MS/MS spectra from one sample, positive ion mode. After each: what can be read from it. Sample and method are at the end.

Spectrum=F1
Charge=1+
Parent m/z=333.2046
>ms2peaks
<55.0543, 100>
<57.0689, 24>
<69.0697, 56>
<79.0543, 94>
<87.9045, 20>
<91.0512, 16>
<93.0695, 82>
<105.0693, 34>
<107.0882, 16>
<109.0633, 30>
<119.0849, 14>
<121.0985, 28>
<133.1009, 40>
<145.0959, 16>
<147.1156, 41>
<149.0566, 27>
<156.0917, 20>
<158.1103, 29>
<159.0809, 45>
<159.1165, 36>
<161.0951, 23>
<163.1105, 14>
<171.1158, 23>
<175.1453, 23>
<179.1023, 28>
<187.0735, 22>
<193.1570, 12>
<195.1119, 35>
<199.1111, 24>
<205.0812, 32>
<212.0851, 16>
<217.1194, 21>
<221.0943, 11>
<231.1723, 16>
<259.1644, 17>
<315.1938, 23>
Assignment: Ion C20H29O4+, likely [M+H]+ of C20H28O4; structure open. It comes off at 973 s.

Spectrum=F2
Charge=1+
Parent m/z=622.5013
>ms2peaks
<55.0550, 12> [C4H7+]
<57.0714, 7>
<71.0862, 11> [C5H11+]
<81.0708, 5> [C6H9+]
<83.0853, 17> [C6H11+]
<85.1020, 19> [C6H13+]
<95.0836, 10>
<97.1005, 17> [C7H13+]
<99.1160, 6> [C7H15+]
<111.1171, 22> [C8H15+]
<123.1184, 5>
<133.0997, 22>
<135.1181, 9>
<137.1316, 4> [C10H17+]
<147.1141, 3>
<151.1092, 7>
<151.1473, 6> [C11H19+]
<157.0863, 13> [C8H13O3+]
<159.1161, 6> [C12H15+]
<173.1304, 6>
<175.1458, 6>
<177.1271, 9> [C12H17O+]
<189.1643, 10> [C14H21+]
<199.1436, 4>
<200.1522, 7>
<227.1807, 4>
<229.1946, 4> [C17H25+]
<234.2233, 6>
<239.1748, 6>
<242.1987, 6>
<297.2617, 6>
<339.3034, 11> [C25H39+]
<343.2970, 11>
<395.3686, 100>
<396.3684, 5>
<413.3778, 45> [C29H49O+]
Assignment: Tentative composition C37H68NO6+. Estimated probability 0.61. It comes off at 973 s.

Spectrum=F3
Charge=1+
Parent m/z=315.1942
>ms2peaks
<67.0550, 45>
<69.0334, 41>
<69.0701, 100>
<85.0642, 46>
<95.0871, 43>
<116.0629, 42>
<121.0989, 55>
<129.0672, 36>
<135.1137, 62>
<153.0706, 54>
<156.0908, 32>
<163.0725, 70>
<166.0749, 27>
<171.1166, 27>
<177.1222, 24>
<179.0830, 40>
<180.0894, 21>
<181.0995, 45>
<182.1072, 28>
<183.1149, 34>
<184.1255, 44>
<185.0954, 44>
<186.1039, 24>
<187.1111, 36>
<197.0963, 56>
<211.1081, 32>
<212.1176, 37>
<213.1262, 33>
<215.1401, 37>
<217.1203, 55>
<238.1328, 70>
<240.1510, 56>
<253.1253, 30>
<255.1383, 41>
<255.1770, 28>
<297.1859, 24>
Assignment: Ion C20H27O3+, likely [M+H]+ of C20H26O3; structure open. It comes off at 973 s.

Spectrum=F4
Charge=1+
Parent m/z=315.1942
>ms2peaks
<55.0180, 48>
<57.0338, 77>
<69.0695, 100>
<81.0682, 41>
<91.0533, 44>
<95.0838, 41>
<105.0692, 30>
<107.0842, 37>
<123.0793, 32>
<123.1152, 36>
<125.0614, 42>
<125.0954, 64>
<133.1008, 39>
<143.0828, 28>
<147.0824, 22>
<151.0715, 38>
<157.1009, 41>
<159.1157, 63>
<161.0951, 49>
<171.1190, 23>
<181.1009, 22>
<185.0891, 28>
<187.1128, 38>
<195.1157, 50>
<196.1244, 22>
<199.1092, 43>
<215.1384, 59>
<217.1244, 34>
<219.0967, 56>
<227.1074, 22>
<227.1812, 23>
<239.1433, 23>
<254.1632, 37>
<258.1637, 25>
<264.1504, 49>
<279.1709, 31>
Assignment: Ion formula C20H27O3+; adduct and structure open. It comes off at 974 s.

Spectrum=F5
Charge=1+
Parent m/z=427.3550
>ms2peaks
<55.0545, 35> [C4H7+]
<57.0687, 24>
<69.0712, 38>
<71.0836, 18>
<81.0703, 48> [C6H9+]
<83.0857, 61> [C6H11+]
<93.0687, 21>
<105.0702, 19> [C8H9+]
<107.0853, 100> [C8H11+]
<121.0634, 30>
<121.0992, 17>
<131.0823, 17>
<135.1167, 35> [C10H15+]
<137.0959, 53> [C9H13O+]
<137.1306, 13>
<147.1145, 47>
<157.1004, 15> [C12H13+]
<161.0952, 27> [C11H13O+]
<163.1454, 25>
<171.1144, 13>
<173.0961, 17> [C12H13O+]
<175.1108, 32> [C12H15O+]
<177.1290, 13>
<183.1162, 22> [C14H15+]
<189.1604, 26>
<201.1283, 42> [C14H17O+]
<211.1474, 23> [C16H19+]
<229.1608, 14>
<243.2091, 19>
<265.1931, 24>
<267.2135, 23>
<267.2643, 21>
<269.1940, 20>
<273.1850, 27> [C18H25O2+ loss of C11H22]
<287.1952, 13>
<313.2513, 26> [C22H33O+ loss of C7H14O]
Assignment: Tentative composition C29H47O2+. Likely class: Steroids and steroid derivatives. Estimated probability 0.88. It comes off at 974 s.
Structure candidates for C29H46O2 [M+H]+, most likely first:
  7-Oxostigmasterol, CCC(C=CC(C)C1CCC2C3C(=O)C=C4CC(O)CCC4(C)C3CCC12C)C(C)C, p=0.13
  not listed, p=0.87

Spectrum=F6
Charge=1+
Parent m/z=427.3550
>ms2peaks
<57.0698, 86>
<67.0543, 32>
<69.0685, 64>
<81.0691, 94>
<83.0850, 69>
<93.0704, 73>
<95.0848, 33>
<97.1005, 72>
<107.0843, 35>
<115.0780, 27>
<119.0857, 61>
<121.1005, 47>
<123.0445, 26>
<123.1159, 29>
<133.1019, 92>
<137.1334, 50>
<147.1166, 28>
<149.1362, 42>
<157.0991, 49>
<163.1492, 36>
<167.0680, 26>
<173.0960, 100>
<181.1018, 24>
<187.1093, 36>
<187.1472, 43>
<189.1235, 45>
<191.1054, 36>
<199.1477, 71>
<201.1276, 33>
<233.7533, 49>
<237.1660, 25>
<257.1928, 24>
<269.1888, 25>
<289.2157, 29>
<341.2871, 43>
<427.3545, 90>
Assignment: Small ions: 147.1166 C11H15+, 133.1019 C10H13+, 123.0445 C7H7O2+, 119.0857 C9H11+, 95.0848 C7H11+, 93.0704 C7H9+, 83.0850 C6H11+, 67.0543 C5H7+, 57.0698 C4H9+. It comes off at 976 s.

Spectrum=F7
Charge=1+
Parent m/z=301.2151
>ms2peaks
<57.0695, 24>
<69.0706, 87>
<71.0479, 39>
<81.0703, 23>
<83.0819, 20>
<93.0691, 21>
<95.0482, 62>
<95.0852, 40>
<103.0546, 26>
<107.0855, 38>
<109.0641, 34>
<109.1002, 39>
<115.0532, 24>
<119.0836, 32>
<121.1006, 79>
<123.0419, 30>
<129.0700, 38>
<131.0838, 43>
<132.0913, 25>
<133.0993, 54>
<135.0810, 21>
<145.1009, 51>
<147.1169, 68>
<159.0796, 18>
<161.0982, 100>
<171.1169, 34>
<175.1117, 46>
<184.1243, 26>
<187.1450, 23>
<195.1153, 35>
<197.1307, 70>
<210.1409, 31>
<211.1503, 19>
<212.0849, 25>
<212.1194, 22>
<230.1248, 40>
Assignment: Ion formula C20H29O2+; adduct and structure open. It comes off at 976 s.

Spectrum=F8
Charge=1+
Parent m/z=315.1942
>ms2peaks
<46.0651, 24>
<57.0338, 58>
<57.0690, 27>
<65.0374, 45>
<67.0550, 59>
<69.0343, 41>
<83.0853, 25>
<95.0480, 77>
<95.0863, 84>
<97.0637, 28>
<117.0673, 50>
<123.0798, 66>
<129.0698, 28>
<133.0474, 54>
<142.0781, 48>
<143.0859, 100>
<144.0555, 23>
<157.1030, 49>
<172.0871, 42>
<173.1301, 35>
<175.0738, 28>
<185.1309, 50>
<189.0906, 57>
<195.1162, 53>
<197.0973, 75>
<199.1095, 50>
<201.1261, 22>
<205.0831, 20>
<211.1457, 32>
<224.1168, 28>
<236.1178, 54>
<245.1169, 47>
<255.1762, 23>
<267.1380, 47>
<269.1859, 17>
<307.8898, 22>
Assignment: Ion formula C20H27O3+; adduct and structure open. It comes off at 977 s.

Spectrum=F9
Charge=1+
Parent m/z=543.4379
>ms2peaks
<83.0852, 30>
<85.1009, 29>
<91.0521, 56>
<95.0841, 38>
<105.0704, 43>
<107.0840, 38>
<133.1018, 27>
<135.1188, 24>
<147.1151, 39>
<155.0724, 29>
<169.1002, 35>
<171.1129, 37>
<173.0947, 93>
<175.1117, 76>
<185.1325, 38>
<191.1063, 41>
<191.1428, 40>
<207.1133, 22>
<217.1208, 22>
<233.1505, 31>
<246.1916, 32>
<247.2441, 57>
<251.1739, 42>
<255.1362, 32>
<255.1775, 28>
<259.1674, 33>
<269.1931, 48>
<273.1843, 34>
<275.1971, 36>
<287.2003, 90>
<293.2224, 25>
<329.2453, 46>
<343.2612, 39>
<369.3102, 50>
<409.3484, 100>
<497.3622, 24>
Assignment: Tentative composition C35H59O4+. It comes off at 977 s.

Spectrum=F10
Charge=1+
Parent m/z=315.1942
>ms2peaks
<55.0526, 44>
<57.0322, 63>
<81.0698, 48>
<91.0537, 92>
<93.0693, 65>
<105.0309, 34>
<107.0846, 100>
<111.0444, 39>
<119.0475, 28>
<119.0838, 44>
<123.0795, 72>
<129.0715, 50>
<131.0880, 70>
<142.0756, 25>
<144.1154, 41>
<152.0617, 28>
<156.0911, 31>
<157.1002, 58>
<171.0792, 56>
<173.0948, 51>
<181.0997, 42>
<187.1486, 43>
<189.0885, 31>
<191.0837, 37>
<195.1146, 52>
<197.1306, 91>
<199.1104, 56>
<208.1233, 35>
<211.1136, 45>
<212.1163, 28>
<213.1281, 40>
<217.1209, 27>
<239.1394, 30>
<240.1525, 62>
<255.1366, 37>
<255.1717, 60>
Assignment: Ion formula C20H27O3+; adduct and structure open. It comes off at 977 s.

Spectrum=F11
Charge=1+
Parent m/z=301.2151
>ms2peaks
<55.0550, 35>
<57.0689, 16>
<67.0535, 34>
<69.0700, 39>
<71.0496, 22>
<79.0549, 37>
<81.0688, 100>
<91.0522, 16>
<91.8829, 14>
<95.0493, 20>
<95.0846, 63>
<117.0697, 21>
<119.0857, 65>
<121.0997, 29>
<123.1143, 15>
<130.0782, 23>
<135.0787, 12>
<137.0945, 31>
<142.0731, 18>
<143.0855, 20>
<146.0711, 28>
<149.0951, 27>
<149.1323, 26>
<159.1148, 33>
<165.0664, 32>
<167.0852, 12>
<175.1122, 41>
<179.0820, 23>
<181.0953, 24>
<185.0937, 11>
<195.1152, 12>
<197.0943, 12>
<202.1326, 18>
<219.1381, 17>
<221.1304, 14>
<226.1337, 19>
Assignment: Ion formula C20H29O2+; adduct and structure open. It comes off at 978 s.

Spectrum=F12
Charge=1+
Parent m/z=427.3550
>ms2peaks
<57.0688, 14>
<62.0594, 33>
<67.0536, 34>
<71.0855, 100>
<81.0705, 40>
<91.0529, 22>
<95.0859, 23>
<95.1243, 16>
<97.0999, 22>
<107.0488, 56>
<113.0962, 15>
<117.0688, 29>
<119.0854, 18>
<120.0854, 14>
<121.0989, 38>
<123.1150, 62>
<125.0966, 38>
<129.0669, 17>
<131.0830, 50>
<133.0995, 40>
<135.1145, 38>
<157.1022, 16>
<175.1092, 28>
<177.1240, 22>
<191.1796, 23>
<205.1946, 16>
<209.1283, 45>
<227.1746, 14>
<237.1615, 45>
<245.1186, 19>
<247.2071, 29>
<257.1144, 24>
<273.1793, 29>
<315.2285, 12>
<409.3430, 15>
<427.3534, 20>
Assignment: Ion formula C29H47O2+; adduct and structure open. Some main peaks are unassigned, so the spectrum may be mixed. It comes off at 978 s.

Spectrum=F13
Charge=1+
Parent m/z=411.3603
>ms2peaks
<57.0699, 29> [C4H9+]
<67.0539, 3>
<69.0699, 13> [C5H9+]
<71.0856, 11> [C5H11+]
<79.0548, 3>
<81.0697, 100> [C6H9+]
<83.0480, 7>
<83.0840, 5>
<85.1004, 7> [C6H13+]
<95.0850, 29> [C7H11+]
<97.1009, 11> [C7H13+]
<107.0498, 33> [C7H7O+]
<107.0858, 9> [C8H11+]
<109.0646, 4> [C7H9O+]
<109.1003, 9> [C8H13+]
<111.1174, 7> [C8H15+]
<117.0679, 5>
<119.0843, 3>
<121.1010, 5>
<135.1170, 4>
<147.1136, 5>
<149.1332, 13> [C11H17+]
<157.1019, 6> [C12H13+]
<159.1169, 4> [C12H15+]
<163.1116, 5> [C11H15O+]
<163.1460, 3>
<167.1069, 4>
<171.1148, 8>
<196.1212, 4>
<197.1333, 4> [C15H17+]
<205.1950, 5> [C15H25+]
<211.1466, 4>
<213.1619, 4>
<253.1938, 4>
<271.2033, 4>
<411.3624, 99> [precursor]
Assignment: [M+H]+ of C29H46O; a weak lead is Stigmasta-3,5-dien-7-one, CCC(CCC(C)C1CCC2C3C(=O)C=C4C=CCCC4(C)C3CCC12C)C(C)C or something close to it. Estimated probability 0.51. It comes off at 978 s.
Structure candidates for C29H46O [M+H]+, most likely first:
  Stigmasta-3,5-dien-7-one, CCC(CCC(C)C1CCC2C3C(=O)C=C4C=CCCC4(C)C3CCC12C)C(C)C, p=0.31
  Stigmasta-4,6-dien-3-one, CCC(CCC(C)C1CCC2C3C=CC4=CC(=O)CCC4(C)C3CCC12C)C(C)C, p=0.06
  CCC(CCC(C)C1CCC2C3CC(=O)C4=CC=CCC4(C)C3CCC12C)C(C)C, p=0.05
  not listed, p=0.58

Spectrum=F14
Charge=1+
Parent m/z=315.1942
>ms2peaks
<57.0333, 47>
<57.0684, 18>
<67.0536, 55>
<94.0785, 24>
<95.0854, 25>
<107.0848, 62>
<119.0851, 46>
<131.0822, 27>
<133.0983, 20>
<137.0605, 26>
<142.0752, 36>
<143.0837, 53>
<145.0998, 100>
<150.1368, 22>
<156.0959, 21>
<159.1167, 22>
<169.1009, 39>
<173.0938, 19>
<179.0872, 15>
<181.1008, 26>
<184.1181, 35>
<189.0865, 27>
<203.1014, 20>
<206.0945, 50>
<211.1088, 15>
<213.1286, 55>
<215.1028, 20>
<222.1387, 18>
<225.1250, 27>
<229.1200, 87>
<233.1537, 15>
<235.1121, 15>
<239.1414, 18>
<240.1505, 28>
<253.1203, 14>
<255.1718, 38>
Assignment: Ion formula C20H27O3+; adduct and structure open. It comes off at 978 s.

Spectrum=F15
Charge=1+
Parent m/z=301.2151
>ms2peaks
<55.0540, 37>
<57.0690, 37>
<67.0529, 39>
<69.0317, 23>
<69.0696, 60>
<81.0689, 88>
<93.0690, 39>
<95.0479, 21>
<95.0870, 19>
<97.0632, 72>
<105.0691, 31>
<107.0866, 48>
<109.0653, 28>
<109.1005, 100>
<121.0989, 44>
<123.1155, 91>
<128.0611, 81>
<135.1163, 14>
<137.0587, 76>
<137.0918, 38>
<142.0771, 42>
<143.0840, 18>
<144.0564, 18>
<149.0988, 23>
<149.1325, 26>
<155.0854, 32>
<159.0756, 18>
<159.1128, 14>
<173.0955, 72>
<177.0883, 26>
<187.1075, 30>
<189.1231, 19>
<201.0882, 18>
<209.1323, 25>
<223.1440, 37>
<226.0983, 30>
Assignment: Ion formula C20H29O2+; adduct and structure open. It comes off at 979 s.

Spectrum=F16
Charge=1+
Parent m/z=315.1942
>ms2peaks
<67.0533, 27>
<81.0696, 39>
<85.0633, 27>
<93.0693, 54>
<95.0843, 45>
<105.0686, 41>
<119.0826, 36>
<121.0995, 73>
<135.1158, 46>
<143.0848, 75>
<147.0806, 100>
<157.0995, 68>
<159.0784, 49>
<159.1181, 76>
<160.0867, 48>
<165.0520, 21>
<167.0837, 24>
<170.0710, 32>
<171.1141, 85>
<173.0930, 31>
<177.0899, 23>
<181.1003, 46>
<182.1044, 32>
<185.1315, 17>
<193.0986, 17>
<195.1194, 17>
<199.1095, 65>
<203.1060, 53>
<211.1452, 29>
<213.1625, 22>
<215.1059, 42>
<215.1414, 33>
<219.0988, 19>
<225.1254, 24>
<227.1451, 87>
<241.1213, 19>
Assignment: Ion C20H27O3+, likely [M+H]+ of C20H26O3; structure open. It comes off at 979 s.

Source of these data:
Source: Sandwithia guyanensis
Mass spectrometer: 6520 Quadrupole Time-of-Flight LC/MS
Preparation in this study: Bark extract fractionated chromatographically; fractions analysed by LC-MS/MS in positive mode on an Agilent 6520 QTOF.
Sample: material: bark; fraction: F6
Title: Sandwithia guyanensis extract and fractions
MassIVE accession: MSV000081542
